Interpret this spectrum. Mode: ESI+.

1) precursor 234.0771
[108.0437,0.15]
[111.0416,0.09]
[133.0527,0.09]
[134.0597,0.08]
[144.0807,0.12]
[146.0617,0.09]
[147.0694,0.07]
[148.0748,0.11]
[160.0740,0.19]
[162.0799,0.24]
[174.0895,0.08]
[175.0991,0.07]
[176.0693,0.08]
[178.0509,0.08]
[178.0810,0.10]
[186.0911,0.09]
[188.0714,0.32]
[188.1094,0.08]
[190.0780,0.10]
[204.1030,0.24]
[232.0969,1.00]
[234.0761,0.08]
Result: The ion is C12H12NO4+. A better scan would help confirm this. Much of the strong signal is not assigned to this ion. RT 0.4 min.

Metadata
Organism: Coffea arabica
Mass spectrometer: maXis
This injection: latitude and longitude as deposited: 32.87 N, 117.23 W; material: brewed liquid coffee; method: C18 reverse phase UHPLC, maXis Impact HD, ESI positive; coffee form: whole beans; extract: ethanol-water (9:1)
Study: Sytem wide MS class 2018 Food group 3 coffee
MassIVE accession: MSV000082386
